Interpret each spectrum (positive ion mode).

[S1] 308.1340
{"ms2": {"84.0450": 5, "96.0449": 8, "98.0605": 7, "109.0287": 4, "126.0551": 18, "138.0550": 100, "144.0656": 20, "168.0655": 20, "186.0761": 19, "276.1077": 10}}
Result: [M+H]+ of C12H21NO8; a weak lead is COC1OC(CO)C(O)C(OC(C)C(=O)O)C1NC(C)=O or something close to it. Likely class: Organooxygen compounds. Confidence 0.52. RT 3.0 min.
Peaks:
  276.1077 = C11H18NO7+ (CH4O lost)
  186.0761 = C8H12NO4+ (C4H10O4 lost)
  168.0655 = C8H10NO3+ (C4H12O5 lost)
  144.0656 = C6H10NO3+ (C6H12O5 lost)
  138.0550 = C7H8NO2+ (C5H14O6 lost)
  126.0551 = C6H8NO2+ (C6H14O6 lost)
  98.0605 = C5H8NO+
  96.0449 = C5H6NO+
  84.0450 = C4H6NO+
Ranked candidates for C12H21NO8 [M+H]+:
  COC1OC(CO)C(O)C(OC(C)C(=O)O)C1NC(C)=O 0.44
  other 0.56

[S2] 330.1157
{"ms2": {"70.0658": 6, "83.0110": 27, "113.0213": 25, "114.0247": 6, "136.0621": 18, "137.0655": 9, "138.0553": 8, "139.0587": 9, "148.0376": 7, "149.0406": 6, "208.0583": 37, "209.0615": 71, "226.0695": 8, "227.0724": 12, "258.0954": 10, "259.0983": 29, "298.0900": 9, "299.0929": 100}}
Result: Likely formula C12H21NO8 ([M+Na]+, ion C12H21NNaO8+). RT 3.0 min.

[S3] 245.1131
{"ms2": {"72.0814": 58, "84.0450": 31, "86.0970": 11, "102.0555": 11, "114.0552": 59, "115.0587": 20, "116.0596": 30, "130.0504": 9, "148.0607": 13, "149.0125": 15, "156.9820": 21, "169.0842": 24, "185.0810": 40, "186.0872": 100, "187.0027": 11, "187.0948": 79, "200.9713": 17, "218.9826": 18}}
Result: Composition C10H17N2O5+; not identified further. A better scan would help confirm this. RT 3.0 min.

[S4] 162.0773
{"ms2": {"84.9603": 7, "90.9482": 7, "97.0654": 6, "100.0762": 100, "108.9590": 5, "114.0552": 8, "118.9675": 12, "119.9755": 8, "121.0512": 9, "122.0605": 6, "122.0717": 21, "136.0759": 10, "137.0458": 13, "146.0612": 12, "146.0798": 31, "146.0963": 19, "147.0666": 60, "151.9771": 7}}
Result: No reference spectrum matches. No confident formula. By mass alone: 147.0666 C7H7N4+, 122.0605 C7H8NO+, 121.0512 C5H5N4+, 114.0552 C5H8NO2+, 100.0762 C5H10NO+, 97.0654 C6H9O+. RT 3.1 min.

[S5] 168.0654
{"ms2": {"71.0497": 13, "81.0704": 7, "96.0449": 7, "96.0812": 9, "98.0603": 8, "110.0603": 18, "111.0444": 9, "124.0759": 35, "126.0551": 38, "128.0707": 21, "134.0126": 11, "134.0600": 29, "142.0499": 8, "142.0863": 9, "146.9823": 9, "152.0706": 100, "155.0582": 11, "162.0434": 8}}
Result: Composition C8H10NO3+; not identified further. RT 3.1 min.

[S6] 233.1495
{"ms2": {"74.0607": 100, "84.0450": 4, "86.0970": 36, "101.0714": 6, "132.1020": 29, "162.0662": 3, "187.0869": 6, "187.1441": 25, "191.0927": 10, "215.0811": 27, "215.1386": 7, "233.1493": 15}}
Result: Likely formula C10H20N2O4 ([M+H]+, ion C10H21N2O4+). Likely class: Carboxylic acids and derivatives. Confidence 0.96. RT 3.1 min.
Peaks:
  233.1493 = C10H21N2O4+ (precursor)
  215.1386 = C10H19N2O3+ (H2O lost)
  187.1441 = C9H19N2O2+ (CH2O2 lost)
  132.1020 = C6H14NO2+ (C4H7NO2 lost)
  101.0714 = C4H9N2O+ (C6H12O3 lost)
  86.0970 = C5H12N+ (C5H9NO4 lost)
  74.0607 = C3H8NO+ (C7H13NO3 lost)
Ranked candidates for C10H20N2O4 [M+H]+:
  Threonylleucine, CC(C)CC(NC(=O)C(N)C(C)O)C(=O)O 0.30
  Thr-Ile, CCC(C)C(NC(=O)C(N)C(C)O)C(=O)O 0.10
  other 0.60

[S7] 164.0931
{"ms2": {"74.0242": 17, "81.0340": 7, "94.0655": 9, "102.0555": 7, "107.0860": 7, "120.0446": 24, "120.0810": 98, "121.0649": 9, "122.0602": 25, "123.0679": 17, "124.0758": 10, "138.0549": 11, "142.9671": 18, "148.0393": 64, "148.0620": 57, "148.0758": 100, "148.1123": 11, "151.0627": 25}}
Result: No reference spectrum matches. No confident formula. By mass alone: 148.0620 C6H6N5+, 124.0758 C7H10NO+, 122.0602 C7H8NO+, 121.0649 C8H9O+, 120.0810 C8H10N+, 107.0860 C8H11+, 102.0555 C4H8NO2+, 94.0655 C6H8N+, 74.0242 C2H4NO2+. Commonly read as 120.0810 (phenylalanine immonium), though other structures fit. RT 3.3 min.

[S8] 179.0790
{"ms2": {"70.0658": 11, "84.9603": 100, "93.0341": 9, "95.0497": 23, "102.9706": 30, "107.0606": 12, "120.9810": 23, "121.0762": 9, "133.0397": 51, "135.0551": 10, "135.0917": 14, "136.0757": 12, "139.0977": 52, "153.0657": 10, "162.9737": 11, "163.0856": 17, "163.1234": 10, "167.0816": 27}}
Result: Tentative composition C7H12N2NaO2+. Another ion of the same compound would help confirm this. Much of the strong signal is not assigned to this ion. RT 3.3 min.

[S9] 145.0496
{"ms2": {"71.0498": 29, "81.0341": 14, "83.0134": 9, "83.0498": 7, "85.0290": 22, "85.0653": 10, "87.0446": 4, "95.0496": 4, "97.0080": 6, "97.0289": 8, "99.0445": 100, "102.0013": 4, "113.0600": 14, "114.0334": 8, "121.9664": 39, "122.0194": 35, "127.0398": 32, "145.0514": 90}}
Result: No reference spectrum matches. No confident formula. Precursor loses H2O to 127.0398, CH2O2 to 99.0445, C2H4O2 to 85.0290, C2H2O3 to 71.0498. By mass alone: 127.0398 C6H7O3+, 113.0600 C6H9O2+, 99.0445 C5H7O2+, 97.0289 C5H5O2+, 85.0653 C5H9O+, 85.0290 C4H5O2+, 83.0498 C5H7O+, 83.0134 C4H3O2+, 81.0341 C5H5O+, 71.0498 C4H7O+. RT 3.4 min.

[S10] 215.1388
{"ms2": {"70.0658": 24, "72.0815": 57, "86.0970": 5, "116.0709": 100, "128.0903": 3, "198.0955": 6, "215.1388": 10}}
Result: Likely Valylproline, CC(C)C(N)C(=O)N1CCCC1C(=O)O or a close isomer (C10H18N2O3, [M+H]+). Likely class: Carboxylic acids and derivatives. Confidence 0.76. RT 3.4 min.
Peaks:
  215.1388 = C10H19N2O3+ (precursor)
  116.0709 = C5H10NO2+ (C5H9NO lost)
  86.0970 = C5H12N+ (C5H7NO3 lost)
  72.0815 = C4H10N+ (C6H9NO3 lost)
  70.0658 = C4H8N+ (C6H11NO3 lost)
Ranked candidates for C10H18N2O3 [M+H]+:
  Valylproline, CC(C)C(N)C(=O)N1CCCC1C(=O)O 0.76
  other 0.24

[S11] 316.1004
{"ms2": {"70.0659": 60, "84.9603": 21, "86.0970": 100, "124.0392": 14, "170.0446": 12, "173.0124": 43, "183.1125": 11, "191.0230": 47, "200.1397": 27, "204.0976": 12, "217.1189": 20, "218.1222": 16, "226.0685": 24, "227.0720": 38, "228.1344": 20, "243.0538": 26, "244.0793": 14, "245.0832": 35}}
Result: Composition C11H19NNaO8+; not identified further. A better scan would help confirm this. RT 3.4 min.

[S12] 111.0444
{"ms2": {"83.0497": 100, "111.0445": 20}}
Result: Likely formula C6H6O2 ([M+H]+, ion C6H7O2+). Confidence 0.85. RT 3.4 min.
Peaks:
  111.0445 = C6H7O2+ (precursor)
  83.0497 = C5H7O+ (CO lost)
Ranked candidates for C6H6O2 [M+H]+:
  5-Methylfurfural, Cc1ccc(C=O)o1 0.12
  2-Furanacetaldehyde, O=CCc1ccco1 0.06
  Hydroquinone, Oc1ccc(O)cc1 0.05
  Resorcinol, Oc1cccc(O)c1 0.03
  4-methylfuran-2-carbaldehyde, Cc1coc(C=O)c1 0.03
  other 0.71

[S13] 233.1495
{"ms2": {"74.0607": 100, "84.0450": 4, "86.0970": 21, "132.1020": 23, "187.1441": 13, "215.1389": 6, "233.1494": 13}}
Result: Likely formula C10H20N2O4 ([M+H]+, ion C10H21N2O4+). Likely class: Carboxylic acids and derivatives. Confidence 0.99. RT 3.6 min.
Peaks:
  233.1494 = C10H21N2O4+ (precursor)
  215.1389 = C10H19N2O3+ (H2O lost)
  187.1441 = C9H19N2O2+ (CH2O2 lost)
  132.1020 = C6H14NO2+ (C4H7NO2 lost)
  86.0970 = C5H12N+ (C5H9NO4 lost)
  74.0607 = C3H8NO+ (C7H13NO3 lost)
Ranked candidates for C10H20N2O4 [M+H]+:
  Threonylleucine, CC(C)CC(NC(=O)C(N)C(C)O)C(=O)O 0.30
  Thr-Ile, CCC(C)C(NC(=O)C(N)C(C)O)C(=O)O 0.10
  other 0.60

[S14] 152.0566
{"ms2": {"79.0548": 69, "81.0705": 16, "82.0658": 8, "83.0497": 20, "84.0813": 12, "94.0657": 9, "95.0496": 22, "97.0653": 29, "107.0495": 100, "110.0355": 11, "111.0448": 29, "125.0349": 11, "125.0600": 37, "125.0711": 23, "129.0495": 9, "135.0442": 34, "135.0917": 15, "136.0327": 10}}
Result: Tentative composition C5H6N5O+. Much of the strong signal is not assigned to this ion. RT 3.6 min.

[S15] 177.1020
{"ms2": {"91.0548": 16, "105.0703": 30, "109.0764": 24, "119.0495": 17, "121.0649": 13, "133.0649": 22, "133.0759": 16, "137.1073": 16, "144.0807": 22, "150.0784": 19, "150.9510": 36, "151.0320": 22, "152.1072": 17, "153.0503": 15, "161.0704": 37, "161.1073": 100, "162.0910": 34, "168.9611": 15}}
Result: Tentative composition C10H13N2O+. RT 3.6 min.

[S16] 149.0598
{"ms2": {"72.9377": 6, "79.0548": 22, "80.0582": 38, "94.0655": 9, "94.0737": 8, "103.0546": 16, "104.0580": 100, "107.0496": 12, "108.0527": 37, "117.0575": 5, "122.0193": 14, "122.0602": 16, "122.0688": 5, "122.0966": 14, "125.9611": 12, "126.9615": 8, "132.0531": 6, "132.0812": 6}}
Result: Likely formula C9H8O2 ([M+H]+, ion C9H9O2+). Much of the strong signal is not assigned to this ion. RT 3.7 min.

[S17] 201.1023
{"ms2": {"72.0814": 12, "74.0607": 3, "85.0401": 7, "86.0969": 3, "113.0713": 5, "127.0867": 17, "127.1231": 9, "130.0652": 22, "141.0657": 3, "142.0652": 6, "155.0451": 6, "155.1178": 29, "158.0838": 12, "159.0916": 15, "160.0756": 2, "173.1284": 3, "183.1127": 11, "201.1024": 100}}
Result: Composition C12H13N2O+; not identified further. RT 3.7 min.

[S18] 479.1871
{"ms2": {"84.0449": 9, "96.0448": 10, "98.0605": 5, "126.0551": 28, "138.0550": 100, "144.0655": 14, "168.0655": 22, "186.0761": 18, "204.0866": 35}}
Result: Likely (NAG)(NAM)-None, CC(=O)NC1C(OC2C(CO)OC(O)C(NC(C)=O)C2OC(C)C(=O)O)OC(CO)C(O)C1O or a close isomer (C19H32N2O13, [M+H-H2O]+). Likely class: Organooxygen compounds. Confidence 0.82. RT 3.8 min.
Peaks:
  204.0866 = C8H14NO5+
  186.0761 = C8H12NO4+
  168.0655 = C8H10NO3+
  144.0655 = C6H10NO3+
  138.0550 = C7H8NO2+
  126.0551 = C6H8NO2+
  98.0605 = C5H8NO+
  96.0448 = C5H6NO+
  84.0449 = C4H6NO+
Ranked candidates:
  (NAG)(NAM)-None, CC(=O)NC1C(OC2C(CO)OC(O)C(NC(C)=O)C2OC(C)C(=O)O)OC(CO)C(O)C1O as [M+H-H2O]+ 0.35
  (NAG)(anNAM)-None, CC(=O)NC1C(OC2C3COC(O3)C(NC(C)=O)C2OC(C)C(=O)O)OC(CO)C(O)C1O as [M+H]+ 0.07
  beta-MurNAc-(1->4)-GlcpNAc, CC(=O)NC1C(O)OC(CO)C(OC2OC(CO)C(O)C(OC(C)C(=O)O)C2NC(C)=O)C1O as [M+H-H2O]+ 0.07
  CC(=O)NC1C(OC(=O)C(C)OC2C(O)C(CO)OC(O)C2NC(C)=O)OC(CO)C(O)C1O as [M+H-H2O]+ 0.03
  other 0.48

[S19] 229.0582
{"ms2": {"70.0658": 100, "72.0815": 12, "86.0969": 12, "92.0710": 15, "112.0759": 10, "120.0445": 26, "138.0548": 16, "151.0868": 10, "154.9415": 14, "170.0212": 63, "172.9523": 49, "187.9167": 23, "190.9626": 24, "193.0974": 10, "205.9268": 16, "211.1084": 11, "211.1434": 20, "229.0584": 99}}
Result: Tentative composition C10H10N2NaO3+. The call may need more than this one scan. RT 4.0 min.

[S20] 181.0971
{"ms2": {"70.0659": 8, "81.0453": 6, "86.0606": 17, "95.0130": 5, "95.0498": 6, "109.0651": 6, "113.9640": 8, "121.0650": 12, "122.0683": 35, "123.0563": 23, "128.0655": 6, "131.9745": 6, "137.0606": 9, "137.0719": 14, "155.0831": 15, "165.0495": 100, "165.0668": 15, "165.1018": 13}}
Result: Composition C9H13N2O2+; not identified further. A better scan would help confirm this. Much of the strong signal is not assigned to this ion. RT 4.0 min.

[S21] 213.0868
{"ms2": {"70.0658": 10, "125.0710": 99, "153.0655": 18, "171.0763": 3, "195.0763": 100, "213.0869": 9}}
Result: [M+H]+ of C9H12N2O4; a weak lead is O=C(O)CC1NC(=O)C2CCCN2C1=O or something close to it. Likely class: Carboxylic acids and derivatives. Confidence 0.57. RT 4.0 min.
Peaks:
  213.0869 = C9H13N2O4+ (precursor)
  195.0763 = C9H11N2O3+ (H2O lost)
  153.0655 = C7H9N2O2+ (C2H4O2 lost)
  125.0710 = C6H9N2O+ (C3H4O3 lost)
  70.0658 = C4H8N+ (C5H5NO4 lost)
Ranked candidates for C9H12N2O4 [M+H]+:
  O=C(O)CC1NC(=O)C2CCCN2C1=O 0.57
  other 0.43

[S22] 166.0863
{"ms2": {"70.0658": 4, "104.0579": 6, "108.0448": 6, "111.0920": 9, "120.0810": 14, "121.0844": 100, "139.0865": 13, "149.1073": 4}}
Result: Likely formula C9H11NO2 ([M+H]+, ion C9H12NO2+). Much of the strong signal is not assigned to this ion. RT 4.0 min.

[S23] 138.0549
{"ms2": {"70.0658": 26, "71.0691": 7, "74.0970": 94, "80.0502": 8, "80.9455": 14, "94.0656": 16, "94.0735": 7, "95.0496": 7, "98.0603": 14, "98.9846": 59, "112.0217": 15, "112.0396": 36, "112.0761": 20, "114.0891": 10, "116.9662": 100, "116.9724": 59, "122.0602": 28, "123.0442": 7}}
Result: Composition C7H8NO2+; not identified further. Much of the strong signal is not assigned to this ion. RT 4.0 min.

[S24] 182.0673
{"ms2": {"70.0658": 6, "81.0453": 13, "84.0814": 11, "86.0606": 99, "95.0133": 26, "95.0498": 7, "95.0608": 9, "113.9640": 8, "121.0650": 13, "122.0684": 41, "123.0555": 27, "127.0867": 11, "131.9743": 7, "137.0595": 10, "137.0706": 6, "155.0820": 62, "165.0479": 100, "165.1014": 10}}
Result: Composition C6H8N5O2+; not identified further. A better scan would help confirm this. RT 4.1 min.

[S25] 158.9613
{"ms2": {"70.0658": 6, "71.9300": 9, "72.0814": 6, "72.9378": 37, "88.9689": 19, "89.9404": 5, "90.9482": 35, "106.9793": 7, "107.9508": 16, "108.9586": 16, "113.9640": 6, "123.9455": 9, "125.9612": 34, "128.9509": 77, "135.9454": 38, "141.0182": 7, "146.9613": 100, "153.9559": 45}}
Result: Reads as inorganic or metal-containing ion. Confidence 0.80. RT 4.2 min.

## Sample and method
Organism or sample type: Streptomyces sp. 11-1-2
Mass spectrometer: Q Exactive
Run details: time: 14 days; medium: modified maltose-yeast extract-malt extract agar; strain: 11-1-2; genotype: wild type; material: agar culture ethyl acetate extract
Data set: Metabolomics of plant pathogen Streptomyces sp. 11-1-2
